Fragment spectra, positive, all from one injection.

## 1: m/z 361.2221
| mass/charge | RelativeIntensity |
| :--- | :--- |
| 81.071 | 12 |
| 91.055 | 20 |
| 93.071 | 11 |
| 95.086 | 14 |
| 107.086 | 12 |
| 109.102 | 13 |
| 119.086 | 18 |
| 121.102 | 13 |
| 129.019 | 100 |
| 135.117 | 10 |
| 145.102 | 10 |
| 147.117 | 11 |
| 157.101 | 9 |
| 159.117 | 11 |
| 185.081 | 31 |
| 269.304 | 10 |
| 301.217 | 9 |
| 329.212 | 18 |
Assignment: Tentatively Tributyl citrate, CCCCOC(=O)CC(O)(CC(=O)OCCCC)C(=O)OCCCC (C18H32O7, [M+H]+). Likely class: Carboxylic acids and derivatives. Eluted at 10.8 min.
Chance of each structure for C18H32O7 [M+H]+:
Tributyl citrate, CCCCOC(=O)CC(O)(CC(=O)OCCCC)C(=O)OCCCC (0.62)
none of these (0.38)
Annotated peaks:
81.071: C6H9+
91.055: C7H7+
93.071: C7H9+
95.086: C7H11+
107.086: C8H11+
109.102: C8H13+
119.086: C9H11+
121.102: C9H13+
129.019: C5H5O4+
135.117: C10H15+
145.102: C11H13+
147.117: C11H15+
157.101: C12H13+
159.117: C12H15+
185.081: C9H13O4+

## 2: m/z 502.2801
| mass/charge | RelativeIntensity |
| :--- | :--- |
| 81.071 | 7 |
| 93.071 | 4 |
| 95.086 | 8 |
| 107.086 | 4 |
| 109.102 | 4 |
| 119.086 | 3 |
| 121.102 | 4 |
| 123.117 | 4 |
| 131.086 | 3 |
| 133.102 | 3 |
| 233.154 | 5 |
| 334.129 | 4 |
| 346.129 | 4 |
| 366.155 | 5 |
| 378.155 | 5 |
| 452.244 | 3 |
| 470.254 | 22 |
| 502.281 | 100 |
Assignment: C28H40NO7+; most likely C28H39NO7 as [M+H]+. No structure assigned. Eluted at 10.8 min.
Annotated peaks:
81.071: C6H9+
93.071: C7H9+
95.086: C7H11+
107.086: C8H11+
109.102: C8H13+
119.086: C9H11+
121.102: C9H13+
123.117: C9H15+
131.086: C10H11+
133.102: C10H13+
233.154: C15H21O2+
334.129: C17H20NO6+
346.129: C18H20NO6+
366.155: C18H24NO7+
378.155: C19H24NO7+
452.244: C27H34NO5+
470.254: C27H36NO6+
502.281: precursor

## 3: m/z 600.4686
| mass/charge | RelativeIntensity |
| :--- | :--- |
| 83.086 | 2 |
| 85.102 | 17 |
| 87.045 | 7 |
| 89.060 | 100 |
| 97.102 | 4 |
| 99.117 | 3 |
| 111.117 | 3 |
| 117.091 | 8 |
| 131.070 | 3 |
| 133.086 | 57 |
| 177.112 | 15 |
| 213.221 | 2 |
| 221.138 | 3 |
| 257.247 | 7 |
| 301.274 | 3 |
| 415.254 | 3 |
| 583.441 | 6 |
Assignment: [M+NH4]+ of C30H62O10; a weak lead is CCCCCCCCCCOCC(C)OCC(C)OCCOCCOCCOCCOCCOCCOCCO or something close to it. Eluted at 10.8 min.
Chance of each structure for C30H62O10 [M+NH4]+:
CCCCCCCCCCOCC(C)OCC(C)OCCOCCOCCOCCOCCOCCOCCO (0.50)
Polidocanol, CCCCCCCCCCCCOCCOCCOCCOCCOCCOCCOCCOCCOCCO (0.03)
none of these (0.47)
Annotated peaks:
85.102: C6H13+
87.045: C4H7O2+
89.060: C4H9O2+
117.091: C6H13O2+
133.086: C6H13O3+
177.112: C8H17O4+

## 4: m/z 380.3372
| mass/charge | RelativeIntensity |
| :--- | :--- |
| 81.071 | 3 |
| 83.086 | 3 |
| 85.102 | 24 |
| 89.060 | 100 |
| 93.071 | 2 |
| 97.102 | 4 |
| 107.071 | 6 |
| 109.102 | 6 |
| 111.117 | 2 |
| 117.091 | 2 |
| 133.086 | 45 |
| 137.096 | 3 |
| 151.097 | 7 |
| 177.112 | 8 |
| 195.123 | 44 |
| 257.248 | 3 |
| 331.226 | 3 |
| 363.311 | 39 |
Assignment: [M+NH4]+ of C20H42O5; probably 3,6,9,12-Tetraoxatetracosan-1-ol, CCCCCCCCCCCCOCCOCCOCCOCCO or a near isomer. Eluted at 10.8 min.
Chance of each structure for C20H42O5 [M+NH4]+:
3,6,9,12-Tetraoxatetracosan-1-ol, CCCCCCCCCCCCOCCOCCOCCOCCO (0.82)
2-[2-[2-[2-(3-methylundecoxy)ethoxy]ethoxy]ethoxy]ethanol, CCCCCCCCC(C)CCOCCOCCOCCOCCO (0.06)
none of these (0.12)
Annotated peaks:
85.102: C6H13+
107.071: C4H11O3+
109.102: C8H13+
151.097: C6H15O4+
195.123: C8H19O5+
363.311: C20H43O5+

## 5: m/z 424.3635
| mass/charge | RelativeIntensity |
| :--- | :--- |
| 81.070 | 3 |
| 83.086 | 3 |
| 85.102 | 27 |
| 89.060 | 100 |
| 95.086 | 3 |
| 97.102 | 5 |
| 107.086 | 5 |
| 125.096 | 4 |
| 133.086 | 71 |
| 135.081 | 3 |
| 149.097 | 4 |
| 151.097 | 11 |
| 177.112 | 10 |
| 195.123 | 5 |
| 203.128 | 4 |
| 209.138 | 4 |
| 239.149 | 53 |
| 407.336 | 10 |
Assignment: [M+NH4]+ of C22H46O6; a weak lead is Laureth-5, CCCCCCCCCCCCOCCOCCOCCOCCOCCO or something close to it. Likely class: Organooxygen compounds. Eluted at 10.8 min.
Chance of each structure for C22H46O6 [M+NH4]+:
Laureth-5, CCCCCCCCCCCCOCCOCCOCCOCCOCCO (0.65)
none of these (0.35)
Annotated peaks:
85.102: C6H13+
97.102: C7H13+
107.086: C8H11+
151.097: C6H15O4+
195.123: C8H19O5+
239.149: C10H23O6+

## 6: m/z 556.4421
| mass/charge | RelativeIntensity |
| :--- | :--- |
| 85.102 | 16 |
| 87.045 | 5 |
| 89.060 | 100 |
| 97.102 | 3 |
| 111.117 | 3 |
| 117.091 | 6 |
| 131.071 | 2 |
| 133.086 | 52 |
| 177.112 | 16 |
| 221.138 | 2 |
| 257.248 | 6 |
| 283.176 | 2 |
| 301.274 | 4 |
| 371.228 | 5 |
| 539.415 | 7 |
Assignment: [M+NH4]+ of C28H58O9; a weak lead is Octaethylene glycol monododecyl ether, CCCCCCCCCCCCOCCOCCOCCOCCOCCOCCOCCOCCO or something close to it. Likely class: Organooxygen compounds. Eluted at 10.8 min.
Chance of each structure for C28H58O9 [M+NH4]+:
Octaethylene glycol monododecyl ether, CCCCCCCCCCCCOCCOCCOCCOCCOCCOCCOCCOCCO (0.58)
none of these (0.42)
Annotated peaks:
85.102: C6H13+
87.045: C4H7O2+
89.060: C4H9O2+
117.091: C6H13O2+
133.086: C6H13O3+
177.112: C8H17O4+
257.248: C16H33O2+
371.228: C16H35O9+
539.415: C28H59O9+

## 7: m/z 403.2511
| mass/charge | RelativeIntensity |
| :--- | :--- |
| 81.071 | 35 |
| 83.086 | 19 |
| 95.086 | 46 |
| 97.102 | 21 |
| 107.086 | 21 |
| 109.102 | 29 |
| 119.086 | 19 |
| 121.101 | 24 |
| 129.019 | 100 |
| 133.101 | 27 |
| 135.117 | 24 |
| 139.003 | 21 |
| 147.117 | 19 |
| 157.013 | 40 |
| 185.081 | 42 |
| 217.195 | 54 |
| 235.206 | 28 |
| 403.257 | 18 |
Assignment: Tentative composition C21H39O5S+. This ion alone may not settle the call. Eluted at 10.9 min.
Annotated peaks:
81.071: C6H9+
83.086: C6H11+
95.086: C7H11+
97.102: C7H13+
107.086: C8H11+
109.102: C8H13+
119.086: C9H11+
121.101: C9H13+
129.019: C5H5O4+
133.101: C10H13+
135.117: C10H15+
147.117: C11H15+
157.013: C6H5O5+
185.081: C9H13O4+
217.195: C16H25+
403.257: precursor

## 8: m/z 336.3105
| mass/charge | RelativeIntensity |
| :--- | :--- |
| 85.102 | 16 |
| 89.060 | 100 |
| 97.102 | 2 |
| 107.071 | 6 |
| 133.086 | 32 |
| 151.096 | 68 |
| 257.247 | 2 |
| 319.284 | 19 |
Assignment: [M+NH4]+ of C18H38O4; probably Triethylene Glycol Monododecyl Ether, CCCCCCCCCCCCOCCOCCOCCO or a near isomer. Likely class: Organooxygen compounds. Eluted at 10.9 min.
Chance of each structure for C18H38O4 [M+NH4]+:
Triethylene Glycol Monododecyl Ether, CCCCCCCCCCCCOCCOCCOCCO (0.72)
2-[2-[2-(10-methylundecoxy)ethoxy]ethoxy]ethanol, CC(C)CCCCCCCCCOCCOCCOCCO (0.06)
2-[2-[2-(3-methylundecoxy)ethoxy]ethoxy]ethanol, CCCCCCCCC(C)CCOCCOCCOCCO (0.05)
2-[2-[2-(9-methylundecoxy)ethoxy]ethoxy]ethanol, CCC(C)CCCCCCCCOCCOCCOCCO (0.04)
2-[2-[2-(5-methylundecoxy)ethoxy]ethoxy]ethanol, CCCCCCC(C)CCCCOCCOCCOCCO (0.03)
none of these (0.10)
Annotated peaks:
85.102: C6H13+
107.071: C4H11O3+
151.096: C6H15O4+

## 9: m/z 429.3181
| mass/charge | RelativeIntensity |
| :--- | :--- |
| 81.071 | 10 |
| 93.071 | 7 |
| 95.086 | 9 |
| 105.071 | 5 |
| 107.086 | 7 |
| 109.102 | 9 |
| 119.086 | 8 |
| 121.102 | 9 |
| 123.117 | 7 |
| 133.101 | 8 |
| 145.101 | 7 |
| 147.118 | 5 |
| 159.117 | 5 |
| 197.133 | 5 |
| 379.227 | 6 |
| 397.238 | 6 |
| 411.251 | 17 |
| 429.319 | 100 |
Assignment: Tentative composition C22H46NaO6+. This ion alone may not settle the call. Eluted at 10.9 min.
Annotated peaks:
81.071: C6H9+
93.071: C7H9+
95.086: C7H11+
105.071: C8H9+
107.086: C8H11+
109.102: C8H13+
119.086: C9H11+
121.102: C9H13+
123.117: C9H15+
133.101: C10H13+
145.101: C11H13+
147.118: C11H15+
159.117: C12H15+
429.319: precursor

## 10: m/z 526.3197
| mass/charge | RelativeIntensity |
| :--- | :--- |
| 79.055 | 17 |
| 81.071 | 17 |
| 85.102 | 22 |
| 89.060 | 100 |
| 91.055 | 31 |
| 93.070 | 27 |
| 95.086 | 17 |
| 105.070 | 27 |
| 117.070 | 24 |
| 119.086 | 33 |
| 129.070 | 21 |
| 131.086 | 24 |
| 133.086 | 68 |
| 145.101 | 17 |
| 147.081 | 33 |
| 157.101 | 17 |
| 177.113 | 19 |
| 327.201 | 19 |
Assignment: Tentative composition C28H48NO6S+. Eluted at 10.9 min.
Annotated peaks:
79.055: C6H7+
81.071: C6H9+
85.102: C6H13+
91.055: C7H7+
93.070: C7H9+
95.086: C7H11+
105.070: C8H9+
117.070: C9H9+
119.086: C9H11+
129.070: C10H9+
131.086: C10H11+
145.101: C11H13+
147.081: C10H11O+
157.101: C12H13+
327.201: C18H31O3S+

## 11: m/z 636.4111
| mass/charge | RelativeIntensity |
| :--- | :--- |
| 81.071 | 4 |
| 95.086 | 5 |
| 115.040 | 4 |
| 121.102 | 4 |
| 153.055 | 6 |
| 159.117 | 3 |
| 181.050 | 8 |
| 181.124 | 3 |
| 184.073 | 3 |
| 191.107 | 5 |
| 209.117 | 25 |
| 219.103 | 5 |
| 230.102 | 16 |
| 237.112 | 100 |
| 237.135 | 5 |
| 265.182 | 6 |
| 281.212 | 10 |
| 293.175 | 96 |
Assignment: Tentative composition C35H58NO9+. Eluted at 10.9 min.
Annotated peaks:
95.086: C7H11+
115.040: C5H7O3+
153.055: C8H9O3+
181.050: C9H9O4+
191.107: C12H15O2+
209.117: C12H17O3+
219.103: C13H15O3+
230.102: C10H16NO5+
237.112: C13H17O4+
265.182: C16H25O3+
281.212: C17H29O3+
293.175: C17H25O4+

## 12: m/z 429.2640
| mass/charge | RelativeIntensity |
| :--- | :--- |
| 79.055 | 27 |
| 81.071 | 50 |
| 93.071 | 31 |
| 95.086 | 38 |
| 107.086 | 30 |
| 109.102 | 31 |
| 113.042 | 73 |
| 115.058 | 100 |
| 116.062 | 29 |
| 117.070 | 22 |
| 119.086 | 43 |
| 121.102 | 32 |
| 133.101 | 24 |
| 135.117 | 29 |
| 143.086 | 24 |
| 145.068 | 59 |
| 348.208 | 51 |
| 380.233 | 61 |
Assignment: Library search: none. Formula: undetermined. By mass alone: 143.086 C11H11+, 135.117 C10H15+, 133.101 C10H13+, 121.102 C9H13+, 119.086 C9H11+, 117.070 C9H9+, 109.102 C8H13+, 107.086 C8H11+, 95.086 C7H11+, 93.071 C7H9+, 81.071 C6H9+, 79.055 C6H7+. Eluted at 10.9 min.

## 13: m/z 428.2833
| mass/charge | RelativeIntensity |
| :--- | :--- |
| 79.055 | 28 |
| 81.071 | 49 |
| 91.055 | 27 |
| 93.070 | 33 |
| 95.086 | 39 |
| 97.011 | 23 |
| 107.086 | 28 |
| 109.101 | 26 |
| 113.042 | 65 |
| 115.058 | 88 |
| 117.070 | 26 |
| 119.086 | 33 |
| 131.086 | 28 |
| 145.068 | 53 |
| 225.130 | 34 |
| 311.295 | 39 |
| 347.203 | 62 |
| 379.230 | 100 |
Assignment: C23H42NO4S+; most likely C23H38O4S as [M+NH4]+. No structure assigned. Eluted at 11.0 min.
Annotated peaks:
79.055: C6H7+
81.071: C6H9+
91.055: C7H7+
93.070: C7H9+
95.086: C7H11+
97.011: C5H5S+
107.086: C8H11+
109.101: C8H13+
113.042: C6H9S+
115.058: C6H11S+
117.070: C9H9+
119.086: C9H11+
131.086: C10H11+
145.068: C7H13OS+
311.295: C20H39O2+

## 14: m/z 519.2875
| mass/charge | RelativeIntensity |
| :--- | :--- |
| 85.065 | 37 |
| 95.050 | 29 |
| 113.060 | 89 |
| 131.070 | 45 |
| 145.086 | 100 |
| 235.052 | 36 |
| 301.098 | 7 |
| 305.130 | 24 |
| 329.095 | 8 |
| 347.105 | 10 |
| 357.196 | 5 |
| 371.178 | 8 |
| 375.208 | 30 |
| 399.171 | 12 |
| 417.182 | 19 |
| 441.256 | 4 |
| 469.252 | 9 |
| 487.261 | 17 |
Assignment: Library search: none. Formula: undetermined. By mass alone: 131.070 C6H11O3+, 113.060 C6H9O2+, 95.050 C6H7O+, 85.065 C5H9O+. Eluted at 11.0 min.

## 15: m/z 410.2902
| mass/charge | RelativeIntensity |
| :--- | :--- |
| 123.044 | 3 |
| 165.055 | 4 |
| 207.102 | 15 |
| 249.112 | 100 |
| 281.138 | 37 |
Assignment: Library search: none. Formula candidates: C23H40NO5+, score 0.36. Eluted at 11.0 min.

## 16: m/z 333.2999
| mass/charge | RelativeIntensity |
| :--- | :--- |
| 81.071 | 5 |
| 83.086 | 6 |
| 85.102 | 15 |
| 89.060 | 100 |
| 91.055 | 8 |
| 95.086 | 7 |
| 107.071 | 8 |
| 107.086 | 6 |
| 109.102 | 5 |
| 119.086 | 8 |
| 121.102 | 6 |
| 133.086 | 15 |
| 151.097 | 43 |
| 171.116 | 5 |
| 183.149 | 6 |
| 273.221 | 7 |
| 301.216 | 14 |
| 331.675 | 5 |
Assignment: [M+H]+ of C19H40O4; a weak lead is 2-[2-(2-tridecoxyethoxy)ethoxy]ethanol, CCCCCCCCCCCCCOCCOCCOCCO or something close to it. Likely class: Organooxygen compounds. Eluted at 11.1 min.
Chance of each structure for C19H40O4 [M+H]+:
2-[2-(2-tridecoxyethoxy)ethoxy]ethanol, CCCCCCCCCCCCCOCCOCCOCCO (0.58)
2-[2-[2-(11-methyldodecoxy)ethoxy]ethoxy]ethanol, CC(C)CCCCCCCCCCOCCOCCOCCO (0.04)
none of these (0.38)
Annotated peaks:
81.071: C6H9+
83.086: C6H11+
85.102: C6H13+
91.055: C7H7+
95.086: C7H11+
107.071: C4H11O3+
107.086: C8H11+
109.102: C8H13+
119.086: C9H11+
121.102: C9H13+
151.097: C6H15O4+

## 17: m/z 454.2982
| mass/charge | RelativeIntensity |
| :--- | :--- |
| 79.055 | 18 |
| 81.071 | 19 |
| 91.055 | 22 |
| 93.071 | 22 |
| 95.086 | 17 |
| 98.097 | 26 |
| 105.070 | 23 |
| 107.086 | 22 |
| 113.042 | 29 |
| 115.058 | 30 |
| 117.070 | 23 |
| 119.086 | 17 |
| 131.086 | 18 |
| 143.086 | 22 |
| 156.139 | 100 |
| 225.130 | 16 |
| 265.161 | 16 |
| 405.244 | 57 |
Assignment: Tentative composition C25H44NO4S+. Eluted at 11.1 min.
Annotated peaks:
79.055: C6H7+
81.071: C6H9+
91.055: C7H7+
93.071: C7H9+
95.086: C7H11+
105.070: C8H9+
107.086: C8H11+
113.042: C6H9S+
115.058: C6H11S+
117.070: C9H9+
119.086: C9H11+
131.086: C10H11+
143.086: C11H11+
156.139: C9H18NO+

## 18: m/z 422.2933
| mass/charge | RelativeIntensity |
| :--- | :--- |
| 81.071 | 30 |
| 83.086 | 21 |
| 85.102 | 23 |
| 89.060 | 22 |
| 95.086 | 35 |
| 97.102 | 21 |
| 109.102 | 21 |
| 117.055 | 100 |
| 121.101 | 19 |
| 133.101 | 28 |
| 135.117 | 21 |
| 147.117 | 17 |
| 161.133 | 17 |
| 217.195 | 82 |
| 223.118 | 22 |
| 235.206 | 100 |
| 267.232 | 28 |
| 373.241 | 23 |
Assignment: C21H44NO5S+; most likely C21H40O5S as [M+NH4]+. No structure assigned. Eluted at 11.1 min.
Annotated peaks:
81.071: C6H9+
83.086: C6H11+
85.102: C6H13+
95.086: C7H11+
97.102: C7H13+
109.102: C8H13+
117.055: C5H9O3+
121.101: C9H13+
133.101: C10H13+
135.117: C10H15+
147.117: C11H15+
161.133: C12H17+
217.195: C16H25+
373.241: C20H37O4S+

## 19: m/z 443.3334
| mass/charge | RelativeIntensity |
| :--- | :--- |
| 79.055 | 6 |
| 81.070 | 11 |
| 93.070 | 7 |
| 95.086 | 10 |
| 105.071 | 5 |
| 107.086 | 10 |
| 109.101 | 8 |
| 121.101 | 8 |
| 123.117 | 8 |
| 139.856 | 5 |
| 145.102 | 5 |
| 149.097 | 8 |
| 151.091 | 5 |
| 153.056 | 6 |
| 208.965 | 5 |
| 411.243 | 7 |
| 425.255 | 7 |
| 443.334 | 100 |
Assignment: Tentative composition C23H48NaO6+. This ion alone may not settle the call. Eluted at 11.1 min.
Annotated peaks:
79.055: C6H7+
81.070: C6H9+
93.070: C7H9+
95.086: C7H11+
105.071: C8H9+
107.086: C8H11+
109.101: C8H13+
121.101: C9H13+
123.117: C9H15+
145.102: C11H13+
149.097: C10H13O+
443.334: precursor

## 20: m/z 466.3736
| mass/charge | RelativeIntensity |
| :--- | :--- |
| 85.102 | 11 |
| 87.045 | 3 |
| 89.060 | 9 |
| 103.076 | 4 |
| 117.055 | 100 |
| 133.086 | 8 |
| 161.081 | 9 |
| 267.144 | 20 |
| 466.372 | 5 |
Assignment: [M+NH4]+ of C24H48O7; a weak lead is CCCCCCCCCCCCCOCCOCCOCCOCCOCC(=O)OC or something close to it. Likely class: Carboxylic acids and derivatives. Eluted at 11.1 min.
Chance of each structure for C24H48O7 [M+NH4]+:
CCCCCCCCCCCCCOCCOCCOCCOCCOCC(=O)OC (0.62)
none of these (0.38)
Annotated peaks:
85.102: C6H13+
103.076: C5H11O2+
117.055: C5H9O3+
161.081: C7H13O4+
267.144: C11H23O7+
466.372: precursor

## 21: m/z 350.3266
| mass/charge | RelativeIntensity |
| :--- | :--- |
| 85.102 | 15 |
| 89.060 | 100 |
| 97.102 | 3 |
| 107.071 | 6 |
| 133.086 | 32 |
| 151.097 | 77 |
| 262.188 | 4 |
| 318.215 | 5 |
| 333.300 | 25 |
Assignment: [M+NH4]+ of C19H40O4; a weak lead is 2-[2-(2-tridecoxyethoxy)ethoxy]ethanol, CCCCCCCCCCCCCOCCOCCOCCO or something close to it. Eluted at 11.1 min.
Chance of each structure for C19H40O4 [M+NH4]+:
2-[2-(2-tridecoxyethoxy)ethoxy]ethanol, CCCCCCCCCCCCCOCCOCCOCCO (0.56)
none of these (0.44)
Annotated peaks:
85.102: C6H13+
107.071: C4H11O3+
151.097: C6H15O4+
333.300: C19H41O4+

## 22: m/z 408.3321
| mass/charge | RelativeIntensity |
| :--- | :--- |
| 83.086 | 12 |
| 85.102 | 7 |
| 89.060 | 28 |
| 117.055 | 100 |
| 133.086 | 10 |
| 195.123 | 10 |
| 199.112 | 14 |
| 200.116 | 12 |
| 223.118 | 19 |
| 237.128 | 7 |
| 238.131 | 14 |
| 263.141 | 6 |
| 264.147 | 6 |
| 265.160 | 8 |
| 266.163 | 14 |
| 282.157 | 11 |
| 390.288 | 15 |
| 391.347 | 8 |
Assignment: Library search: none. Formula candidates: C21H46NO6+, score 0.47. By mass alone: 133.086 C6H13O3+, 117.055 C5H9O3+, 89.060 C4H9O2+, 85.102 C6H13+, 83.086 C6H11+. Possible markers: 89.060 (polyethylene glycol unit). Eluted at 11.1 min.

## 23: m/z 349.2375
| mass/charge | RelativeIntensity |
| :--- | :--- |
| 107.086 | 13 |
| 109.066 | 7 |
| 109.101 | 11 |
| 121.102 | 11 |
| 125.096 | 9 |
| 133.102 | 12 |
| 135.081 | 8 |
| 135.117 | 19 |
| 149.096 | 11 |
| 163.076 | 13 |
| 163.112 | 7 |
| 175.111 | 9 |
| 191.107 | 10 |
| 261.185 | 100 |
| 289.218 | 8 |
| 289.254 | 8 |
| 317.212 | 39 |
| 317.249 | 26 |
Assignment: C21H33O4+; most likely C21H32O4 as [M+H]+. No structure assigned. Eluted at 11.1 min.
Annotated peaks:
107.086: C8H11+
109.066: C7H9O+
109.101: C8H13+
121.102: C9H13+
125.096: C8H13O+
133.102: C10H13+
135.081: C9H11O+
135.117: C10H15+
149.096: C10H13O+
163.076: C10H11O2+
163.112: C11H15O+
191.107: C12H15O2+
261.185: C17H25O2+
289.218: C19H29O2+
317.212: C20H29O3+

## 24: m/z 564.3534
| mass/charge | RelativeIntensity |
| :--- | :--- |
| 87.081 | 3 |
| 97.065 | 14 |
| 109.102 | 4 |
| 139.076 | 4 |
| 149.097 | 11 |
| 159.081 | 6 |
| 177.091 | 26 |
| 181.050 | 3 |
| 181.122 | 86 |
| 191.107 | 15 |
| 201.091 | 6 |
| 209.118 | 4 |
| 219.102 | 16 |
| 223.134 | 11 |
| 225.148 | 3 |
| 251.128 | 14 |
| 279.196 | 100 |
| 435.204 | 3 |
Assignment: C31H50NO8+; most likely C31H46O8 as [M+NH4]+. No structure assigned. Eluted at 11.2 min.
Annotated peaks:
97.065: C6H9O+
109.102: C8H13+
149.097: C10H13O+
159.081: C11H11O+
177.091: C11H13O2+
181.122: C11H17O2+
191.107: C12H15O2+
201.091: C13H13O2+
219.102: C13H15O3+
223.134: C13H19O3+
279.196: C17H27O3+

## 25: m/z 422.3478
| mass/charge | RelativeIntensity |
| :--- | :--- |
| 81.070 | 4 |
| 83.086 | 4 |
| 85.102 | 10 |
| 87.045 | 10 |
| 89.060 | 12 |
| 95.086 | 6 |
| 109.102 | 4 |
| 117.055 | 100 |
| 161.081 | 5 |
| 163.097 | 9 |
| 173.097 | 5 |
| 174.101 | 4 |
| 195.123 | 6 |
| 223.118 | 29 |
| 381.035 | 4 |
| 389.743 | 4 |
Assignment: [M+NH4]+ of C22H44O6; a weak lead is methyl 2-[2-[2-(2-tridecoxyethoxy)ethoxy]ethoxy]acetate, CCCCCCCCCCCCCOCCOCCOCCOCC(=O)OC or something close to it. Likely class: Carboxylic acids and derivatives. Eluted at 11.2 min.
Chance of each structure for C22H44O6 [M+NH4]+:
methyl 2-[2-[2-(2-tridecoxyethoxy)ethoxy]ethoxy]acetate, CCCCCCCCCCCCCOCCOCCOCCOCC(=O)OC (0.60)
none of these (0.40)
Annotated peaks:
81.070: C6H9+
85.102: C6H13+
87.045: C4H7O2+
95.086: C7H11+
117.055: C5H9O3+
161.081: C7H13O4+
163.097: C7H15O4+
173.097: C12H13O+
195.123: C8H19O5+
223.118: C9H19O6+

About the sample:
Source given for the study: environmental samples
MS platform: Q Exactive
Extract: solid-phase extraction, PPL cartridge
Setting: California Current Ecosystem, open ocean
Material: seawater dissolved organic matter
Dataset: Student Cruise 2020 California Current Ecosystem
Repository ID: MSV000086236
